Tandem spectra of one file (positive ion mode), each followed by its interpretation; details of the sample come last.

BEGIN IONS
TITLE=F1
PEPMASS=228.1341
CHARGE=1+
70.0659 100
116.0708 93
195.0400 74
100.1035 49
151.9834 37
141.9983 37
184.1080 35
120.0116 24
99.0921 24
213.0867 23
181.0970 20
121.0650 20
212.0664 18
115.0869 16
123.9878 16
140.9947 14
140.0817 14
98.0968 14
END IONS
Best ion formula, uncertain: C10H18N3O3+. (p = 0.63) The spectrum may be mixed. Retention 7.3 min. Energy setting: 30.
Peak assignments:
  70.0659 C4H8N+
  98.0968 C6H12N+
  99.0921 C5H11N2+
  115.0869 C5H11N2O+
  116.0708 C5H10NO2+
  121.0650 C8H9O+
  140.0817 C6H10N3O+
  181.0970 C9H13N2O2+
  184.1080 C8H14N3O2+

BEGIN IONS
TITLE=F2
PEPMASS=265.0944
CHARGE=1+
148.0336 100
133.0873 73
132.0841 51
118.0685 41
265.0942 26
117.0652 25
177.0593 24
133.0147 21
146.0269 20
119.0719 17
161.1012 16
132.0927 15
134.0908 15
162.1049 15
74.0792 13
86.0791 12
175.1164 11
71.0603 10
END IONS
Fragments with one fitting formula: 117.0652 C4H9N2O2+, 71.0603 C3H7N2+. Retention 7.2 min. Energy setting: 30.

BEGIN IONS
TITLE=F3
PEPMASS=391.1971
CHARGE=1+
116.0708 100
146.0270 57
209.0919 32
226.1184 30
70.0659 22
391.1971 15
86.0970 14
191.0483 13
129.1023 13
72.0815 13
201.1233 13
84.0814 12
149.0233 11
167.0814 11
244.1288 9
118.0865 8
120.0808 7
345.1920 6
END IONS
Best ion formula, uncertain: C19H27N4O5+. (p = 0.60). Retention 7.4 min. Energy setting: 30.
Chance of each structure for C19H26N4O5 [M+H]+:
  Gln-Phe-Pro, NC(=O)CCC(N)C(=O)NC(Cc1ccccc1)C(=O)N1CCCC1C(=O)O 14%
  Phe-Gln-Pro, NC(=O)CCC(NC(=O)C(N)Cc1ccccc1)C(=O)N1CCCC1C(=O)O 8%
  other 78%
Peak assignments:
  70.0659 C4H8N+
  72.0815 C4H10N+
  84.0814 C5H10N+
  86.0970 C5H12N+
  116.0708 C5H10NO2+
  118.0865 C5H12NO2+
  120.0808 C8H10N+
  129.1023 C6H13N2O+
  149.0233 C8H5O3+
  167.0814 C8H11N2O2+
  201.1233 C9H17N2O3+
  209.0919 C10H13N2O3+
  226.1184 C10H16N3O3+
  244.1288 C10H18N3O4+
  345.1920 C18H25N4O3+
  391.1971 C19H27N4O5+ (precursor)

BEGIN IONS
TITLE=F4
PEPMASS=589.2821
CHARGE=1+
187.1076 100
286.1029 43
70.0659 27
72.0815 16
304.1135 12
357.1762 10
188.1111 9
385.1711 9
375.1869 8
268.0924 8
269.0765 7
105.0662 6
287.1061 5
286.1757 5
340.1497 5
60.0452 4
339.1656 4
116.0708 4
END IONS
C24H41N6O11+; most likely C24H40N6O11 as [M+H]+. No structure assigned. (p = 0.88). Retention 7.4 min. Energy setting: 30.
Peak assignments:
  60.0452 C2H6NO+
  70.0659 C4H8N+
  72.0815 C4H10N+
  105.0662 C3H9N2O2+
  187.1076 C8H15N2O3+
  268.0924 C11H14N3O5+
  269.0765 C11H13N2O6+
  286.1029 C11H16N3O6+
  286.1757 C13H24N3O4+

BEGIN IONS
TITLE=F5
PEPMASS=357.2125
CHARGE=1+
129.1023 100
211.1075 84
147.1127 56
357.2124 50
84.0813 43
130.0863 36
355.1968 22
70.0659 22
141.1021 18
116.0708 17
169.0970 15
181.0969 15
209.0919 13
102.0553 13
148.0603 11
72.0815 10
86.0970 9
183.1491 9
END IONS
C16H29N4O5+; most likely C16H28N4O5 as [M+H]+. No structure assigned. (p = 0.79). Retention 7.4 min. Energy setting: 30.
Peak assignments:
  70.0659 C4H8N+
  72.0815 C4H10N+
  84.0813 C5H10N+
  86.0970 C5H12N+
  102.0553 C4H8NO2+
  116.0708 C5H10NO2+
  129.1023 C6H13N2O+
  130.0863 C6H12NO2+
  141.1021 C7H13N2O+
  147.1127 C6H15N2O2+
  148.0603 C5H10NO4+
  169.0970 C8H13N2O2+
  181.0969 C9H13N2O2+
  183.1491 C10H19N2O+
  209.0919 C10H13N2O3+
  211.1075 C10H15N2O3+
  357.2124 C16H29N4O5+ (precursor)

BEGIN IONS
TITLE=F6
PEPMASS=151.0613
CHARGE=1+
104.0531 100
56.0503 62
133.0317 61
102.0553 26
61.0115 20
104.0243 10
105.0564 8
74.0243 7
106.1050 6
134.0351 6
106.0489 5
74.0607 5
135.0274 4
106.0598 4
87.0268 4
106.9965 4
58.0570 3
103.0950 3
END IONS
Best ion formula, uncertain: C6H7N4O+. Some main peaks are unassigned, so the spectrum may be mixed. Retention 7.1 min. Energy setting: 30.

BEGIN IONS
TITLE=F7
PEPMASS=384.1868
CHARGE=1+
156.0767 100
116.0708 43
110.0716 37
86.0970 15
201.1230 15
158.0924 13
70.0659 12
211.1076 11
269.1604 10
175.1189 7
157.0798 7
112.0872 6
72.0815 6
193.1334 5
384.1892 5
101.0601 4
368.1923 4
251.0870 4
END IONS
Best ion formula, uncertain: C16H26N5O6+. (p = 0.61). Retention 7.4 min. Energy setting: 30.
Chance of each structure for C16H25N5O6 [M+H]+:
  CCC(C)C(NC(=O)C(N)CC(=O)O)C(=O)NC(Cc1cnc[nH]1)C(=O)O 10%
  CC(C)CC(NC(=O)C(N)CC(=O)O)C(=O)NC(Cc1cnc[nH]1)C(=O)O 7%
  CC(C)CC(N)C(=O)NC(CC(=O)O)C(=O)NC(Cc1cnc[nH]1)C(=O)O 4%
  CC(C)C(N)C(=O)NC(CCC(=O)O)C(=O)NC(Cc1cnc[nH]1)C(=O)O 3%
  other 76%
Peak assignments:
  70.0659 C4H8N+
  72.0815 C4H10N+
  86.0970 C5H12N+
  101.0601 C5H9O2+
  110.0716 C5H8N3+
  112.0872 C5H10N3+
  116.0708 C5H10NO2+
  156.0767 C6H10N3O2+
  158.0924 C6H12N3O2+
  175.1189 C6H15N4O2+
  193.1334 C11H17N2O+
  201.1230 C9H17N2O3+
  211.1076 C10H15N2O3+
  269.1604 C12H21N4O3+
  384.1892 C16H26N5O6+ (precursor)

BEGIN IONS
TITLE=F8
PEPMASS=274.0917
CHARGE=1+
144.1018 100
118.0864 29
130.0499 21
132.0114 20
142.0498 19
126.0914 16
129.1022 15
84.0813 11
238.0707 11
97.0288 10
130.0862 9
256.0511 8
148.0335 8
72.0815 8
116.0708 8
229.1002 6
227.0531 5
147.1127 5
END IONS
Best ion formula, uncertain: C11H16NO7+. (p = 0.58). Retention 7.4 min. Energy setting: 30.
Peak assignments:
  72.0815 C4H10N+
  84.0813 C5H10N+
  97.0288 C5H5O2+
  116.0708 C5H10NO2+
  118.0864 C5H12NO2+
  126.0914 C7H12NO+
  130.0499 C5H8NO3+
  130.0862 C6H12NO2+
  142.0498 C6H8NO3+
  144.1018 C7H14NO2+
  238.0707 C11H12NO5+

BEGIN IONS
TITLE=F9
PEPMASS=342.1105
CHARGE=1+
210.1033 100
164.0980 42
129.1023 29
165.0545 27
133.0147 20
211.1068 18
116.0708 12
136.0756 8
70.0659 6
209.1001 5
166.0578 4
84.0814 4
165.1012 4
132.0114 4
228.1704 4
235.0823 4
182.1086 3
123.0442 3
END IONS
Candidate ion formulas, none certain: C14H20N3O5S+, score 0.12. Fragments with one fitting formula: 116.0708 C5H10NO2+, 70.0659 C4H8N+. Retention 7.4 min. Energy setting: 30.

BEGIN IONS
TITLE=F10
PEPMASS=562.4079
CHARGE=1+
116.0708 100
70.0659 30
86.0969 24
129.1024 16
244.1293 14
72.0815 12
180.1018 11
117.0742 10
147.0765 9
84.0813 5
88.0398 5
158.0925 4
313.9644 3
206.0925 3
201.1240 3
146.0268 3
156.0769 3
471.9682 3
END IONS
Fragments with one fitting formula: 147.0765 C5H11N2O3+, 129.1024 C6H13N2O+, 116.0708 C5H10NO2+, 86.0969 C5H12N+, 72.0815 C4H10N+, 70.0659 C4H8N+. Often a marker: 86.0969 (leucine or isoleucine immonium), 70.0659 (proline immonium); isomers are possible. Retention 7.3 min. Energy setting: 30.

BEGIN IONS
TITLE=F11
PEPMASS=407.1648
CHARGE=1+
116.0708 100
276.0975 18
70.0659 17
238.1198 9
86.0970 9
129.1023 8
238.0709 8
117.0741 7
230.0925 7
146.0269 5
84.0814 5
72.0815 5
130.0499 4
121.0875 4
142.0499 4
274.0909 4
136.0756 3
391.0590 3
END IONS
Fragments with one fitting formula: 116.0708 C5H10NO2+, 86.0970 C5H12N+, 84.0814 C5H10N+, 70.0659 C4H8N+. Often a marker: 70.0659 (proline immonium); isomers are possible. Retention 7.3 min. Energy setting: 30.

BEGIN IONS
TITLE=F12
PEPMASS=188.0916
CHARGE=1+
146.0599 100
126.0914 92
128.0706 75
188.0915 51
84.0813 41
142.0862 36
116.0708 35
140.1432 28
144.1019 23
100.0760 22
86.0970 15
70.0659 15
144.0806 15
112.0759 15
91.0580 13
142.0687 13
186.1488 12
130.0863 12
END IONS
C8H14NO4+; most likely C8H13NO4 as [M+H]+. No structure assigned. Likely class: Carboxylic acids and derivatives. (p = 0.95) The spectrum may be mixed. Retention 7.1 min. Energy setting: 30.
Peak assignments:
  70.0659 C4H8N+
  84.0813 C5H10N+
  86.0970 C5H12N+
  100.0760 C5H10NO+
  112.0759 C6H10NO+
  116.0708 C5H10NO2+
  126.0914 C7H12NO+
  128.0706 C6H10NO2+
  130.0863 C6H12NO2+
  142.0862 C7H12NO2+
  144.1019 C7H14NO2+
  188.0915 C8H14NO4+ (precursor)

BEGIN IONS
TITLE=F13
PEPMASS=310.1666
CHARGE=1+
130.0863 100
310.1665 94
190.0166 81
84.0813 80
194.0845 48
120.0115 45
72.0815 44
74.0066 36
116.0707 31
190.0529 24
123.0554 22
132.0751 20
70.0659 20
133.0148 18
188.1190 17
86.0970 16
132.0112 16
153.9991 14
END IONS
Fragments with one fitting formula: 116.0707 C5H10NO2+, 86.0970 C5H12N+, 84.0813 C5H10N+, 72.0815 C4H10N+, 70.0659 C4H8N+. Often a marker: 86.0970 (leucine or isoleucine immonium), 84.0813 (lysine or pipecolate immonium), 70.0659 (proline immonium); isomers are possible. Retention 7.3 min. Energy setting: 30.

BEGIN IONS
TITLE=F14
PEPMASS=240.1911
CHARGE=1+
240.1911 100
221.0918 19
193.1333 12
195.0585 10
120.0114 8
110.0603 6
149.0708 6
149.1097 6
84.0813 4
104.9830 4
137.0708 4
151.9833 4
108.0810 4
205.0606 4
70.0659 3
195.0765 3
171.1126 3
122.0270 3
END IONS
Unassigned. Retention 7.3 min. Energy setting: 30.

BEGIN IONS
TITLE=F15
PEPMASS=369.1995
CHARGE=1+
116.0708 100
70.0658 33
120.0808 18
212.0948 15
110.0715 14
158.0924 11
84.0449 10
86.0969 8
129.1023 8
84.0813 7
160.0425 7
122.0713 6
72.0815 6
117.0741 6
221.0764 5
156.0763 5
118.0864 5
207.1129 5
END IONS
Fragments with one fitting formula: 158.0924 C6H12N3O2+, 156.0763 C6H10N3O2+, 122.0713 C6H8N3+, 120.0808 C8H10N+, 116.0708 C5H10NO2+, 110.0715 C5H8N3+, 86.0969 C5H12N+, 84.0813 C5H10N+, 84.0449 C4H6NO+, 72.0815 C4H10N+, 70.0658 C4H8N+. Often a marker: 120.0808 (phenylalanine immonium), 70.0658 (proline immonium); isomers are possible. Retention 7.3 min. Energy setting: 30.

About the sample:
Organism: Mus musculus gut microbiota
Acquired on: Thermo Q Exactive Orbitrap
Sample metadata: method: HILIC positive mode; dose: 4 g/L; time: 24 h; material: culture medium of fecal microbiota; treatment: 13C-inulin; matrix: Media
Project: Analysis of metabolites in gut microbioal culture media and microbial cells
